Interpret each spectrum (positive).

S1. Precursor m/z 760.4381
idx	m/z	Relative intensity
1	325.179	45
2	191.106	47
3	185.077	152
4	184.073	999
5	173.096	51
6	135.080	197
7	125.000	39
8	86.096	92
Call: Low-mass fragments fit 135.080 C9H11O+, 86.096 C5H12N+. Eluted at 469 s.

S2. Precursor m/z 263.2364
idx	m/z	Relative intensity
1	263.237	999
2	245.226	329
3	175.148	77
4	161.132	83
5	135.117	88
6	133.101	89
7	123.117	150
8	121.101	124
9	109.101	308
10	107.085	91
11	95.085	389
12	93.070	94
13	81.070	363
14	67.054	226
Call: Composition C18H31O+; not identified further. Likely class: Fatty Acyls. Confidence 1.00. Eluted at 469 s.
Assigned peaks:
  67.054: C5H7+
  81.070: C6H9+
  93.070: C7H9+
  95.085: C7H11+
  107.085: C8H11+
  109.101: C8H13+
  121.101: C9H13+
  123.117: C9H15+
  133.101: C10H13+
  135.117: C10H15+
  161.132: C12H17+
  175.148: C13H19+ (C5H12O lost)
  245.226: C18H29+ (H2O lost)
  263.237: C18H31O+ precursor

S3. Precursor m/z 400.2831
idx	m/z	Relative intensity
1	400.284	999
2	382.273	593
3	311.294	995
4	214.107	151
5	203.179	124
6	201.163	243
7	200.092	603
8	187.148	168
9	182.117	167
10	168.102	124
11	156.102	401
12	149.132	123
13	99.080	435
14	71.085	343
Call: C25H38NO3+; most likely C25H37NO3 as [M+H]+. No structure assigned. Confidence 0.87. Eluted at 470 s.
Assigned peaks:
  71.085: C5H11+
  99.080: C6H11O+
  149.132: C11H17+
  156.102: C8H14NO2+
  168.102: C9H14NO2+
  182.117: C10H16NO2+
  187.148: C14H19+
  201.163: C15H21+
  203.179: C15H23+
  382.273: C25H36NO2+ (H2O lost)
  400.284: C25H38NO3+ precursor
Ranked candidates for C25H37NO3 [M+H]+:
  CC=C(C)C1C(C)=CC2CCCC(C)C2C1C(=O)C1=C(O)C(C(C)C)N(C)C1=O (0.30)
  CC=C(C)C1C(C)=CC2CCCC(C)C2C1C(O)=C1C(=O)NC(C(C)CC)C1=O (in silico) (0.04)
  other (0.66)

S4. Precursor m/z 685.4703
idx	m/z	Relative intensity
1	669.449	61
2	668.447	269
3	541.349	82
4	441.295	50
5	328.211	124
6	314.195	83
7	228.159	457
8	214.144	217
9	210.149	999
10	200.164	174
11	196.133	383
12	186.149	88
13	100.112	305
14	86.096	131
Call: C35H65N4O9+; most likely C35H61N3O9 as [M+NH4]+. No structure assigned. Likely class: Peptidomimetics. Confidence 1.00. Eluted at 471 s.
Assigned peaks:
  86.096: C5H12N+
  100.112: C6H14N+
  186.149: C10H20NO2+
  196.133: C11H18NO2+
  200.164: C11H22NO2+
  210.149: C12H20NO2+
  214.144: C11H20NO3+
  228.159: C12H22NO3+
  314.195: C16H28NO5+
  328.211: C17H30NO5+
  441.295: C23H41N2O6+
  541.349: C28H49N2O8+
  668.447: C35H62N3O9+ (NH3 lost)
Ranked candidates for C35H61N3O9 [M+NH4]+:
  Enniatin A1, CCC(C)C1C(=O)OC(C(C)C)C(=O)N(C)C(C(C)CC)C(=O)OC(C(C)C)C(=O)N(C)C(C(C)C)C(=O)OC(C(C)C)C(=O)N1C (0.10)
  CCC(C)C1C(=O)OC(C(C)C)C(=O)N(C)C(CC(C)C)C(=O)OC(C(C)C)C(=O)N(C)C(C(C)C)C(=O)OC(C(C)C)C(=O)N1C (0.03)
  other (0.87)

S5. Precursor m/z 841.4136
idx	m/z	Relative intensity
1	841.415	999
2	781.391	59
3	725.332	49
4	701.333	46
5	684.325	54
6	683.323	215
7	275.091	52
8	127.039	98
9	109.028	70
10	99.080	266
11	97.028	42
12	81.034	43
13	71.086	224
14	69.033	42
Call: Best ion formula, uncertain: C40H66NaO17+. Confidence 0.59. Eluted at 471 s.
Assigned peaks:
  69.033: C4H5O+
  71.086: C5H11+
  81.034: C5H5O+
  97.028: C5H5O2+
  99.080: C6H11O+
  109.028: C6H5O2+
  127.039: C6H7O3+
  275.091: C15H15O5+
  683.323: C32H52NaO14+
  701.333: C32H54NaO15+
  725.332: C34H54NaO15+
  841.415: C40H66NaO17+ precursor

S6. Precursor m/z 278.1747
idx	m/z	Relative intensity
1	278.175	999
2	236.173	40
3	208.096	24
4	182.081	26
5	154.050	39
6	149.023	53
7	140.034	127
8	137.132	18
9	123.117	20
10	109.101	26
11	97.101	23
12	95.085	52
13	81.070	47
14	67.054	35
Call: C16H24NO3+; most likely C16H23NO3 as [M+H]+. No structure assigned. Confidence 0.88. Eluted at 473 s.
Assigned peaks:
  67.054: C5H7+
  81.070: C6H9+
  95.085: C7H11+
  97.101: C7H13+
  109.101: C8H13+
  123.117: C9H15+
  137.132: C10H17+
  140.034: C6H6NO3+
  149.023: C8H5O3+
  154.050: C7H8NO3+
  182.081: C9H12NO3+ (C7H12 lost)
  208.096: C11H14NO3+ (C5H10 lost)
  278.175: C16H24NO3+ precursor
Ranked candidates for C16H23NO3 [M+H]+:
  Cordypyridone B, C=CC1(C)CC(C)CC(C)C1c1c(O)ccn(O)c1=O (0.33)
  CC1CC(C)C2c3c(ccn(O)c3=O)OC(C)C2(C)C1 (0.16)
  C=CCC1CC(C)CC(C)C1c1c(O)ccn(O)c1=O (0.12)
  Hypocrellutin A, CC1CC(C)C2c3c(ccn(O)c3=O)OC(C)(C1)C2C (0.10)
  other (0.29)

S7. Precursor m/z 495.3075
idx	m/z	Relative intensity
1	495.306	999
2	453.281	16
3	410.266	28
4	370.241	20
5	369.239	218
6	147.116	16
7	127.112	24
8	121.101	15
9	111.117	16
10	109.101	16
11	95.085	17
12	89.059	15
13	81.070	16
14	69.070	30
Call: Best ion formula, uncertain: C29H44NaO5+. This ion alone may not settle the call. Confidence 0.60. Eluted at 474 s.
Assigned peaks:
  69.070: C5H9+
  81.070: C6H9+
  95.085: C7H11+
  109.101: C8H13+
  111.117: C8H15+
  121.101: C9H13+
  127.112: C8H15O+
  147.116: C11H15+
  369.239: C22H34NaO3+
  495.306: C29H44NaO5+ precursor

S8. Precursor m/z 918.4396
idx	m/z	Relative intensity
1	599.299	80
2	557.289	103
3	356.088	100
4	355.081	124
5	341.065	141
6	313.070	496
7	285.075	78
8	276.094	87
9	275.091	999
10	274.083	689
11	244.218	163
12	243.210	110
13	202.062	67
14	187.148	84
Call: Not annotated. Eluted at 475 s.

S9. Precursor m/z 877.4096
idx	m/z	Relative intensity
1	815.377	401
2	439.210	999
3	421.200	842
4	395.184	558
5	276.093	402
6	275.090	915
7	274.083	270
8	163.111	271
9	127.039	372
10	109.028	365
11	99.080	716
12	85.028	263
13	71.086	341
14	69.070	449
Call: The ion at 439.210 would be the monomer if this is a proton-bound dimer. Low-mass fragments fit 163.111 C11H15O+, 127.039 C6H7O3+, 109.028 C6H5O2+, 99.080 C6H11O+, 85.028 C4H5O2+, 71.086 C5H11+, 69.070 C5H9+. Eluted at 476 s.

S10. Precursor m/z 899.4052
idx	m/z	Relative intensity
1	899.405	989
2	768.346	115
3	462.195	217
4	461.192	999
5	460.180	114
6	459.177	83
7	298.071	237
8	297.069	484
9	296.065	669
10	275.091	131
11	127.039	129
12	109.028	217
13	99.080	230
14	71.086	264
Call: Best ion formula, uncertain: C42H68KO18+. This ion alone may not settle the call. Confidence 0.51. Eluted at 476 s.
Assigned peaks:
  71.086: C5H11+
  99.080: C6H11O+
  109.028: C6H5O2+
  127.039: C6H7O3+
  275.091: C15H15O5+
  296.065: C12H17KO6+•
  459.177: C23H32KO7+
  461.192: C23H34KO7+
  768.346: C40H57KO12+•
  899.405: C42H68KO18+ precursor

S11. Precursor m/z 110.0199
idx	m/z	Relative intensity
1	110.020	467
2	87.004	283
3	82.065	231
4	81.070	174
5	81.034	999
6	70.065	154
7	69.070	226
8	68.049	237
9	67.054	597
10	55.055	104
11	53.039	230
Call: Not annotated. Eluted at 477 s.

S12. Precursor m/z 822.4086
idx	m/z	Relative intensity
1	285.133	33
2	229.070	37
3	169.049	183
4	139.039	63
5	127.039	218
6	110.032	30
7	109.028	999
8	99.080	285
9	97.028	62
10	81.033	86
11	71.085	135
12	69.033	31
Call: C38H64NO18+; most likely C38H60O18 as [M+NH4]+. No structure assigned. Confidence 0.88. Eluted at 477 s.
Assigned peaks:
  71.085: C5H11+
  81.033: C5H5O+
  97.028: C5H5O2+
  99.080: C6H11O+
  109.028: C6H5O2+
  127.039: C6H7O3+
  139.039: C7H7O3+
  169.049: C8H9O4+

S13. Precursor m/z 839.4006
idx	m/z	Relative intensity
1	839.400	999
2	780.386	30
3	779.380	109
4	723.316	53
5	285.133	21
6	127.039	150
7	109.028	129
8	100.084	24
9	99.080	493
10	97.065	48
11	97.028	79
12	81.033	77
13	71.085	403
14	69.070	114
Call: C40H64NaO17+; most likely C40H64O17 as [M+Na]+. No structure assigned. This ion alone may not settle the call. Confidence 0.83. Eluted at 480 s.
Assigned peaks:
  69.070: C5H9+
  71.085: C5H11+
  81.033: C5H5O+
  97.028: C5H5O2+
  97.065: C6H9O+
  99.080: C6H11O+
  109.028: C6H5O2+
  127.039: C6H7O3+
  285.133: C14H21O6+
  723.316: C34H52NaO15+
  779.380: C38H60NaO15+ (C2H4O2 lost)
  839.400: C40H64NaO17+ precursor

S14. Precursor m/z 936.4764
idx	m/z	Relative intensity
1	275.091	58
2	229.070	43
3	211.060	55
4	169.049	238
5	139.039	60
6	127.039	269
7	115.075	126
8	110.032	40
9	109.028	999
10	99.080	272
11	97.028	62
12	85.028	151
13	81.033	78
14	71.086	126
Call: Best ion formula, uncertain: C44H74NO20+. Confidence 0.70. Eluted at 480 s.
Assigned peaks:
  71.086: C5H11+
  81.033: C5H5O+
  85.028: C4H5O2+
  97.028: C5H5O2+
  99.080: C6H11O+
  109.028: C6H5O2+
  115.075: C6H11O2+
  127.039: C6H7O3+
  139.039: C7H7O3+
  169.049: C8H9O4+
  211.060: C10H11O5+
  229.070: C10H13O6+
  275.091: C15H15O5+

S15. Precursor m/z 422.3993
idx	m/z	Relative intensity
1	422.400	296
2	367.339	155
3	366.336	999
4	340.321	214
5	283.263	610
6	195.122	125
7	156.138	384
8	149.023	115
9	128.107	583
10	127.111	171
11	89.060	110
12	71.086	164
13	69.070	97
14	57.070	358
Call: Best ion formula, uncertain: C27H52NO2+. Confidence 0.51. Eluted at 482 s.
Assigned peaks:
  57.070: C4H9+
  69.070: C5H9+
  71.086: C5H11+
  127.111: C8H15O+
  128.107: C7H14NO+
  156.138: C9H18NO+
  283.263: C18H35O2+
  340.321: C21H42NO2+ (C6H10 lost)
  366.336: C23H44NO2+ (C4H8 lost)
  422.400: C27H52NO2+ precursor

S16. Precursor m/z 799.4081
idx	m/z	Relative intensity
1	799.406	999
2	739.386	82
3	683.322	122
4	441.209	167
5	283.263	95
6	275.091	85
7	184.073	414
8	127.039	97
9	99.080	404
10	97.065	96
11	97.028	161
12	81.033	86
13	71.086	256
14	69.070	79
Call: Neutral losses: C2H4O2 to 739.386. Low-mass fragments fit 127.039 C6H7O3+, 99.080 C6H11O+, 97.065 C6H9O+, 97.028 C5H5O2+, 81.033 C5H5O+, 71.086 C5H11+, 69.070 C5H9+. Eluted at 482 s.

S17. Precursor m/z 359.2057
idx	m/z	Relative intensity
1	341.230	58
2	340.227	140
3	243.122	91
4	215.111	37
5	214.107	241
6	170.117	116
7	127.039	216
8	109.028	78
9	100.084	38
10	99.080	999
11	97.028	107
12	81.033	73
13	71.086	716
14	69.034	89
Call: Composition C18H31O7+; not identified further. A better scan would help confirm this. Confidence 0.95. Eluted at 483 s.
Assigned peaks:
  69.034: C4H5O+
  71.086: C5H11+
  81.033: C5H5O+
  97.028: C5H5O2+
  99.080: C6H11O+
  109.028: C6H5O2+
  127.039: C6H7O3+
  243.122: C12H19O5+

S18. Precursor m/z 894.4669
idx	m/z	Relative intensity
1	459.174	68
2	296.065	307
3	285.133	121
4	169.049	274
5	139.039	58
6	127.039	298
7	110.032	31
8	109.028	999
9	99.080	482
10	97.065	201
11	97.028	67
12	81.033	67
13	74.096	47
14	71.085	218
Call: Best ion formula, uncertain: C42H72NO19+. Confidence 0.55. Eluted at 483 s.
Assigned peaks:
  71.085: C5H11+
  81.033: C5H5O+
  97.028: C5H5O2+
  97.065: C6H9O+
  99.080: C6H11O+
  109.028: C6H5O2+
  127.039: C6H7O3+
  139.039: C7H7O3+
  169.049: C8H9O4+
  285.133: C14H21O6+
  459.174: C35H23O+

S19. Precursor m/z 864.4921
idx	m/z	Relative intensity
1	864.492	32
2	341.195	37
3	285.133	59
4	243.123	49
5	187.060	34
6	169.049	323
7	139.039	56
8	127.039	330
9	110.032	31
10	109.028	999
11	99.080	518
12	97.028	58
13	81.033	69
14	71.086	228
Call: Low-mass fragments fit 169.049 C8H9O4+, 139.039 C7H7O3+, 127.039 C6H7O3+, 109.028 C6H5O2+, 99.080 C6H11O+, 97.028 C5H5O2+, 81.033 C5H5O+, 71.086 C5H11+. Eluted at 484 s.

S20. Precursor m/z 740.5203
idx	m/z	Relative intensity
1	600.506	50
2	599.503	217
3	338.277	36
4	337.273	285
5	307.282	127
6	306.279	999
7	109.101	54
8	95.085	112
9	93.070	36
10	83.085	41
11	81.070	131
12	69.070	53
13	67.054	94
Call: C41H75NO8P+; most likely C41H74NO8P as [M+H]+. No structure assigned. Confidence 0.99. Eluted at 485 s.
Assigned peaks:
  67.054: C5H7+
  69.070: C5H9+
  81.070: C6H9+
  83.085: C6H11+
  95.085: C7H11+
  109.101: C8H13+
  306.279: C20H36NO+
  337.273: C21H37O3+
  599.503: C39H67O4+
Ranked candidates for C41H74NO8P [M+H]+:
  LNAPE 18:2/N-18:2, CCCCCC=CCC=CCCCCCCCC(=O)NCCOP(=O)(O)OCC(O)COC(=O)CCCCCCCC=CCC=CCCCCC (0.30)
  other (0.70)

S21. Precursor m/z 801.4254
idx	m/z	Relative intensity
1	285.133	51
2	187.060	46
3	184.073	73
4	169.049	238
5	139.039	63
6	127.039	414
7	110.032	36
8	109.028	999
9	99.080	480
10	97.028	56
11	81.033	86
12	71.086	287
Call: Best ion formula, uncertain: C40H65O16+. Confidence 0.51. Eluted at 485 s.
Assigned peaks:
  71.086: C5H11+
  81.033: C5H5O+
  97.028: C5H5O2+
  99.080: C6H11O+
  109.028: C6H5O2+
  127.039: C6H7O3+
  139.039: C7H7O3+
  169.049: C8H9O4+
  187.060: C8H11O5+
  285.133: C14H21O6+

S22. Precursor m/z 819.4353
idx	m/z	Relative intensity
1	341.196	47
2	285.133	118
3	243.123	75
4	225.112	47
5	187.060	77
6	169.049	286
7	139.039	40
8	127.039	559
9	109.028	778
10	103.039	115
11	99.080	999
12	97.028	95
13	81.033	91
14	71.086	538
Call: Low-mass fragments fit 169.049 C8H9O4+, 127.039 C6H7O3+, 109.028 C6H5O2+, 103.039 C4H7O3+, 99.080 C6H11O+, 97.028 C5H5O2+, 81.033 C5H5O+, 71.086 C5H11+. Eluted at 486 s.

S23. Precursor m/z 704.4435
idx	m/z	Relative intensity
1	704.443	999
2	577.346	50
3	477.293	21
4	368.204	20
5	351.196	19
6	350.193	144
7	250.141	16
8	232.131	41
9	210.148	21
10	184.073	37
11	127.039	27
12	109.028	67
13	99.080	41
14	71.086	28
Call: [M+Na]+ of C36H63N3O9; a weak lead is Enniatin A, CCC(C)C1C(=O)OC(C(C)C)C(=O)N(C)C(C(C)CC)C(=O)OC(C(C)C)C(=O)N(C)C(C(C)CC)C(=O)OC(C(C)C)C(=O)N1C or something close to it. Confidence 0.59. Eluted at 486 s.
Assigned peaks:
  71.086: C5H11+
  99.080: C6H11O+
  109.028: C6H5O2+
  127.039: C6H7O3+
  184.073: C10H11NNaO+
  210.148: C12H20NO2+
  232.131: C12H19NNaO2+
  250.141: C12H21NNaO3+
  350.193: C17H29NNaO5+
  368.204: C17H31NNaO6+
  704.443: C36H63N3NaO9+ precursor
Ranked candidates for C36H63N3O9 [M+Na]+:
  Enniatin A, CCC(C)C1C(=O)OC(C(C)C)C(=O)N(C)C(C(C)CC)C(=O)OC(C(C)C)C(=O)N(C)C(C(C)CC)C(=O)OC(C(C)C)C(=O)N1C (0.59)
  Enniatin A2, CCC(C)C1C(=O)OC(C(C)C)C(=O)N(C)C(C(C)CC)C(=O)OC(C(C)C)C(=O)N(C)C(CC(C)C)C(=O)OC(C(C)C)C(=O)N1C (0.08)
  Enniatin C, CC(C)CC1C(=O)OC(C(C)C)C(=O)N(C)C(CC(C)C)C(=O)OC(C(C)C)C(=O)N(C)C(CC(C)C)C(=O)OC(C(C)C)C(=O)N1C (0.06)
  other (0.27)

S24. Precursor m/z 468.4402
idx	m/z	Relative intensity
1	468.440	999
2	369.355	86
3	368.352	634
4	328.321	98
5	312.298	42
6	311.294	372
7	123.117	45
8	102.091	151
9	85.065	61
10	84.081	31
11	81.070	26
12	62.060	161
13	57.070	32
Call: Likely CCCCCCCCCCCCCCCCCC(=O)OCCN1C(C)(C)CC(O)CC1(C)C or a close isomer (C29H57NO3, [M+H]+). Likely class: Fatty Acyls. Confidence 0.71. Eluted at 486 s.
Assigned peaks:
  57.070: C4H9+
  62.060: C2H8NO+
  81.070: C6H9+
  84.081: C5H10N+
  85.065: C5H9O+
  102.091: C5H12NO+
  123.117: C9H15+
  311.294: C20H39O2+
  328.321: C20H42NO2+
  368.352: C23H46NO2+
  468.440: C29H58NO3+ precursor
Ranked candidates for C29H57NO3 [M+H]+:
  CCCCCCCCCCCCCCCCCC(=O)OCCN1C(C)(C)CC(O)CC1(C)C (0.71)
  other (0.29)

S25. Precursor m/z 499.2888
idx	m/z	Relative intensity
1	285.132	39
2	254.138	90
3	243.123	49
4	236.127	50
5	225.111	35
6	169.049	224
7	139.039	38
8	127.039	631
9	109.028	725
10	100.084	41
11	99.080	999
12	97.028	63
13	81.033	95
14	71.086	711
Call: Best ion formula, uncertain: C26H43O9+. Confidence 0.81. Eluted at 486 s.
Assigned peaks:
  71.086: C5H11+
  81.033: C5H5O+
  97.028: C5H5O2+
  99.080: C6H11O+
  109.028: C6H5O2+
  127.039: C6H7O3+
  169.049: C8H9O4+
  243.123: C12H19O5+
Ranked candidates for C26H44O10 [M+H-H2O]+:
  CCC(C)CC(=O)OC1C(O)OC(COC(C)=O)C(OC(=O)CC(C)CC)C1OC(=O)CC(C)CC (0.20)
  CCCCCC(=O)OC1C(O)OC(COC(C)=O)C(OC(=O)CCCCC)C1OC(=O)CCCCC (0.10)
  other (0.70)

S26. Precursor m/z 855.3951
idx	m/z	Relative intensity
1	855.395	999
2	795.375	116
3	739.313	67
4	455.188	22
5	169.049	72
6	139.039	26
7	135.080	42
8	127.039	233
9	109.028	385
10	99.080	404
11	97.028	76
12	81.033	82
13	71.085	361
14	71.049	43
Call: Neutral losses: C2H4O2 to 795.375. Low-mass fragments fit 139.039 C7H7O3+, 135.080 C9H11O+, 127.039 C6H7O3+, 109.028 C6H5O2+, 99.080 C6H11O+, 97.028 C5H5O2+, 81.033 C5H5O+, 71.085 C5H11+, 71.049 C4H7O+. Eluted at 486 s.

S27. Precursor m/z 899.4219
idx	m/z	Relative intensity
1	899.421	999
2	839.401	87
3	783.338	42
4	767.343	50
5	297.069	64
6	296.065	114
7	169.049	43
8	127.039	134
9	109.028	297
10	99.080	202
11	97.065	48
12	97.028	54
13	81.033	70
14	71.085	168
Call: Best ion formula, uncertain: C42H68NaO19+. Confidence 0.56. Eluted at 487 s.
Assigned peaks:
  71.085: C5H11+
  81.033: C5H5O+
  97.028: C5H5O2+
  97.065: C6H9O+
  99.080: C6H11O+
  109.028: C6H5O2+
  127.039: C6H7O3+
  169.049: C8H9O4+
  296.065: C15H13NaO5+•
  767.343: C36H56NaO16+
  783.338: C36H56NaO17+
  839.401: C40H64NaO17+ (C2H4O2 lost)
  899.421: C42H68NaO19+ precursor

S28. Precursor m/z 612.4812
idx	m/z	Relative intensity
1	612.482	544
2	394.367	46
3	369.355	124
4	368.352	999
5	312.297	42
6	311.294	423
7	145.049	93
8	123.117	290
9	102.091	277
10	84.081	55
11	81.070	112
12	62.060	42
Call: Best ion formula, uncertain: C35H66NO7+. Confidence 0.62. Eluted at 487 s.
Assigned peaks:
  62.060: C2H8NO+
  81.070: C6H9+
  84.081: C5H10N+
  102.091: C5H12NO+
  123.117: C9H15+
  145.049: C6H9O4+
  311.294: C20H39O2+
  368.352: C23H46NO2+
  394.367: C25H48NO2+
  612.482: C35H66NO7+ precursor
Ranked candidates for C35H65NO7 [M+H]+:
  CCCCCCCCCCCCCCCCCC(=O)OCCN1C(C)(C)CC(OC(=O)CCC(=O)OCCO)CC1(C)C (in silico) (0.20)
  other (0.80)

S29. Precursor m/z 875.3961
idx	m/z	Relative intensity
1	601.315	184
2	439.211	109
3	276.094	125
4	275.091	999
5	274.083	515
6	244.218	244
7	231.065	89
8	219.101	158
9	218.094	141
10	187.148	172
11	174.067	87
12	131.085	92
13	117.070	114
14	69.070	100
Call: Low-mass fragments fit 131.085 C10H11+, 117.070 C9H9+, 69.070 C5H9+. Eluted at 488 s.

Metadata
Instrument: Q Exactive
Method: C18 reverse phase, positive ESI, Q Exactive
Run type: blank
Data set: Chemical and Genetic Fungal Diversity
